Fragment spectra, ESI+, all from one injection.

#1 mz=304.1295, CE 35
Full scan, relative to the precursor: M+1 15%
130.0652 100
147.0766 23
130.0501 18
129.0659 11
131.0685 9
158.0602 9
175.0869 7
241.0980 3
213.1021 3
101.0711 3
Likely indol-3-ylacetylglutamine, NC(=O)CCC(NC(=O)Cc1c[nH]c2ccccc12)C(=O)O (C15H17N3O4, [M+H]+). Class: Carboxylic acids and derivatives. Estimated probability 0.72. Eluted at 345 s.
Peak assignments: m/z 175.0869 C10H11N2O+ (*NC(=O)Cc1c[nH]c2ccccc12); m/z 158.0602 C10H8NO+ (*C(=O)Cc1c[nH]c2ccccc12); m/z 147.0766 C5H11N2O3+ (*NC(CCC(N)=O)C(=O)O); m/z 130.0652 C9H8N+ indolylmethyl (quinolinium); m/z 130.0501 C5H8NO3+ (*C(CCC(N)=O)C(=O)O); m/z 129.0659 C5H9N2O2+
Possible structures for C15H17N3O4 [M+H]+ (probability): indol-3-ylacetylglutamine, NC(=O)CCC(NC(=O)Cc1c[nH]c2ccccc12)C(=O)O (0.72); not listed (0.28)

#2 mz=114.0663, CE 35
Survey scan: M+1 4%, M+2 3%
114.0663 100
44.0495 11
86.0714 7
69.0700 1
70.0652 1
C4H8N3O+; most likely C4H7N3O as [M+H]+. No structure assigned. Estimated probability 0.82. Eluted at 345 s.
Peak assignments: m/z 114.0663 C4H8N3O+ precursor; m/z 86.0714 C3H8N3+ (loss of CO); m/z 44.0495 C2H6N+ (loss of C2H2N2O)
Possible structures for C4H7N3O [M+H]+ (probability): Creatinine, Cn1cc(O)nc1N (0.19); not listed (0.81)

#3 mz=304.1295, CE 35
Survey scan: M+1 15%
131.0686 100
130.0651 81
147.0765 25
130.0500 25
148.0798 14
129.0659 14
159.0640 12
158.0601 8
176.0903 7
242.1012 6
Likely indol-3-ylacetylglutamine, NC(=O)CCC(NC(=O)Cc1c[nH]c2ccccc12)C(=O)O (C15H17N3O4, [M+H]+). Class: Carboxylic acids and derivatives. Estimated probability 0.73. Eluted at 345 s.
Peak assignments: m/z 158.0601 C10H8NO+ (*C(=O)Cc1c[nH]c2ccccc12); m/z 147.0765 C5H11N2O3+ (*NC(CCC(N)=O)C(=O)O); m/z 130.0651 C9H8N+ indolylmethyl (quinolinium); m/z 130.0500 C5H8NO3+ (*C(CCC(N)=O)C(=O)O); m/z 129.0659 C5H9N2O2+
Possible structures for C15H17N3O4 [M+H]+ (probability): indol-3-ylacetylglutamine, NC(=O)CCC(NC(=O)Cc1c[nH]c2ccccc12)C(=O)O (0.73); not listed (0.27)

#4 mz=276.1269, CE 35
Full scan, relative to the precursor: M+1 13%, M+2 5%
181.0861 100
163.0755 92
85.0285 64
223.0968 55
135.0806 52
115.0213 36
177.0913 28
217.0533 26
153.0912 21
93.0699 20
C12H22NO4S+; most likely C12H18O4S as [M+NH4]+. No structure assigned. This scan alone may not settle the call. Estimated probability 0.87. Eluted at 346 s.
Peak assignments: m/z 217.0533 C9H13O4S+ (loss of C3H9N); m/z 181.0861 C10H13O3+ (loss of C2H9NOS); m/z 177.0913 C11H13O2+ (loss of CH9NO2S); m/z 163.0755 C10H11O2+; m/z 153.0912 C9H13O2+; m/z 135.0806 C9H11O+; m/z 115.0213 C5H7OS+; m/z 93.0699 C7H9+; m/z 85.0285 C4H5O2+

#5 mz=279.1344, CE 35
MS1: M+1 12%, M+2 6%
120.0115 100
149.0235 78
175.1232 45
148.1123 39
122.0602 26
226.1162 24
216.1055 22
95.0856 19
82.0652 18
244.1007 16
Ion formula probably C14H19N2O4+. This spectrum alone may not be enough to confirm it. Estimated probability 0.74. Eluted at 346 s.
Peak assignments: m/z 175.1232 C11H15N2+; m/z 149.0235 C8H5O3+; m/z 148.1123 C10H14N+; m/z 122.0602 C7H8NO+; m/z 95.0856 C7H11+; m/z 82.0652 C5H8N+
Possible structures for C14H18N2O4 [M+H]+ (probability): alpha-ribazole, Cc1cc2ncn(C3OC(CO)C(O)C3O)c2cc1C (0.49); not listed (0.51)

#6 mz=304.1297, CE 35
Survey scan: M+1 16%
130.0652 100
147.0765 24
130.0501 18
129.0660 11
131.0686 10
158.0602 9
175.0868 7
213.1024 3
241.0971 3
Likely indol-3-ylacetylglutamine, NC(=O)CCC(NC(=O)Cc1c[nH]c2ccccc12)C(=O)O (C15H17N3O4, [M+H]+). Class: Carboxylic acids and derivatives. Estimated probability 0.72. Eluted at 346 s.
Peak assignments: m/z 175.0868 C10H11N2O+ (*NC(=O)Cc1c[nH]c2ccccc12); m/z 158.0602 C10H8NO+ (*C(=O)Cc1c[nH]c2ccccc12); m/z 147.0765 C5H11N2O3+ (*NC(CCC(N)=O)C(=O)O); m/z 130.0652 C9H8N+ indolylmethyl (quinolinium); m/z 130.0501 C5H8NO3+ (*C(CCC(N)=O)C(=O)O); m/z 129.0660 C5H9N2O2+
Possible structures for C15H17N3O4 [M+H]+ (probability): indol-3-ylacetylglutamine, NC(=O)CCC(NC(=O)Cc1c[nH]c2ccccc12)C(=O)O (0.72); not listed (0.28)

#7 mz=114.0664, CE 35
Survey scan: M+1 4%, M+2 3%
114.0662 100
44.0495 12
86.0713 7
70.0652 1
C4H8N3O+; most likely C4H7N3O as [M+H]+. No structure assigned. Estimated probability 0.84. Eluted at 346 s.
Peak assignments: m/z 114.0662 C4H8N3O+ precursor; m/z 86.0713 C3H8N3+ (loss of CO); m/z 44.0495 C2H6N+ (loss of C2H2N2O)
Possible structures for C4H7N3O [M+H]+ (probability): Creatinine, CN1CC(=O)NC1=N (0.36); not listed (0.64)

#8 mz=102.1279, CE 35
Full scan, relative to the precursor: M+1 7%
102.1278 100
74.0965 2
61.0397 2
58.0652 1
C6H16N+; most likely C6H15N as [M+H]+. No structure assigned. Class: Organonitrogen compounds. Estimated probability 0.78. Eluted at 346 s.
Peak assignments: m/z 102.1278 C6H16N+ precursor; m/z 74.0965 C4H12N+ (loss of C2H4); m/z 58.0652 C3H8N+ (loss of C3H8)
Possible structures for C6H15N [M+H]+ (probability): Triethylamine, CCN(CC)CC (0.41); hexylamine, CCCCCCN (0.15); 1,3-Dimethylbutylamine, CC(C)CC(C)N (0.03); not listed (0.41)

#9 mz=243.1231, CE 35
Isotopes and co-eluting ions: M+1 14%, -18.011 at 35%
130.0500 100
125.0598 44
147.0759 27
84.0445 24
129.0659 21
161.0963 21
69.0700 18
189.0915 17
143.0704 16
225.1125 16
Ion formula probably C12H19O5+. Estimated probability 0.71. Eluted at 346 s.
Peak assignments: m/z 225.1125 C12H17O4+ (loss of H2O); m/z 189.0915 C12H13O2+ (loss of 3 H2O); m/z 161.0963 C11H13O+ (loss of CH6O4); m/z 143.0704 C7H11O3+; m/z 125.0598 C7H9O2+; m/z 69.0700 C5H9+

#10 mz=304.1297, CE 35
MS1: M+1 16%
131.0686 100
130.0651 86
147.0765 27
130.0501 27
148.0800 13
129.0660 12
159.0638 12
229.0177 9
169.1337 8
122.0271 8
Likely indol-3-ylacetylglutamine, NC(=O)CCC(NC(=O)Cc1c[nH]c2ccccc12)C(=O)O (C15H17N3O4, [M+H]+). Class: Carboxylic acids and derivatives. Estimated probability 0.71. Eluted at 347 s.
Peak assignments: m/z 147.0765 C5H11N2O3+ (*NC(CCC(N)=O)C(=O)O); m/z 130.0651 C9H8N+ indolylmethyl (quinolinium); m/z 130.0501 C5H8NO3+ (*C(CCC(N)=O)C(=O)O); m/z 129.0660 C5H9N2O2+
Possible structures for C15H17N3O4 [M+H]+ (probability): indol-3-ylacetylglutamine, NC(=O)CCC(NC(=O)Cc1c[nH]c2ccccc12)C(=O)O (0.71); not listed (0.29)

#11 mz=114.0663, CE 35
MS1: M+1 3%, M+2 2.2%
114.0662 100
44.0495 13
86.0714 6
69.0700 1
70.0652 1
C4H8N3O+; most likely C4H7N3O as [M+H]+. No structure assigned. Estimated probability 0.89. Eluted at 347 s.
Peak assignments: m/z 114.0662 C4H8N3O+ precursor; m/z 86.0714 C3H8N3+ (loss of CO); m/z 44.0495 C2H6N+ (loss of C2H2N2O)
Possible structures for C4H7N3O [M+H]+ (probability): Creatinine, Cn1cc(O)nc1N (0.14); not listed (0.86)

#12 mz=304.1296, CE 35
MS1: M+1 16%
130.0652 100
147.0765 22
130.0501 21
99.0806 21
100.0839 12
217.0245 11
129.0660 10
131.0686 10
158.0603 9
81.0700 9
Tentatively indol-3-ylacetylglutamine, NC(=O)CCC(NC(=O)Cc1c[nH]c2ccccc12)C(=O)O (C15H17N3O4, [M+H]+). Class: Carboxylic acids and derivatives. Estimated probability 0.69. Eluted at 347 s.
Peak assignments: m/z 158.0603 C10H8NO+; m/z 147.0765 C5H11N2O3+; m/z 130.0652 C9H8N+; m/z 130.0501 C5H8NO3+; m/z 129.0660 C5H9N2O2+; m/z 99.0806 C6H11O+; m/z 81.0700 C6H9+
Possible structures for C15H17N3O4 [M+H]+ (probability): indol-3-ylacetylglutamine, NC(=O)CCC(NC(=O)Cc1c[nH]c2ccccc12)C(=O)O (0.69); not listed (0.31)

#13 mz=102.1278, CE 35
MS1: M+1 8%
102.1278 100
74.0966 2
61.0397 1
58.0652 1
C6H16N+; most likely C6H15N as [M+H]+. No structure assigned. Class: Organonitrogen compounds. Estimated probability 0.78. Eluted at 347 s.
Peak assignments: m/z 102.1278 C6H16N+ precursor; m/z 74.0966 C4H12N+ (loss of C2H4); m/z 58.0652 C3H8N+ (loss of C3H8)
Possible structures for C6H15N [M+H]+ (probability): Triethylamine, CCN(CC)CC (0.41); hexylamine, CCCCCCN (0.13); 1,3-Dimethylbutylamine, CC(C)CC(C)N (0.04); not listed (0.42)

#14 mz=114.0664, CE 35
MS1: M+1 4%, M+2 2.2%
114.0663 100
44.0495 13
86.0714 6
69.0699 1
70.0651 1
C4H8N3O+; most likely C4H7N3O as [M+H]+. No structure assigned. Estimated probability 0.88. Eluted at 348 s.
Peak assignments: m/z 114.0663 C4H8N3O+ precursor; m/z 86.0714 C3H8N3+ (loss of CO); m/z 44.0495 C2H6N+ (loss of C2H2N2O)
Possible structures for C4H7N3O [M+H]+ (probability): Creatinine, Cn1cc(O)nc1N (0.22); not listed (0.78)

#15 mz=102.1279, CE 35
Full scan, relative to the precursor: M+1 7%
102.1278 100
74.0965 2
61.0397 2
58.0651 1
C6H16N+; most likely C6H15N as [M+H]+. No structure assigned. Class: Organonitrogen compounds. Estimated probability 0.78. Eluted at 348 s.
Peak assignments: m/z 102.1278 C6H16N+ precursor; m/z 74.0965 C4H12N+ (loss of C2H4); m/z 58.0651 C3H8N+ (loss of C3H8)
Possible structures for C6H15N [M+H]+ (probability): Triethylamine, CCN(CC)CC (0.41); hexylamine, CCCCCCN (0.13); not listed (0.46)

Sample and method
Acquired on: Thermo Orbitrap Exploris 480
Run type: pooled QC
Sample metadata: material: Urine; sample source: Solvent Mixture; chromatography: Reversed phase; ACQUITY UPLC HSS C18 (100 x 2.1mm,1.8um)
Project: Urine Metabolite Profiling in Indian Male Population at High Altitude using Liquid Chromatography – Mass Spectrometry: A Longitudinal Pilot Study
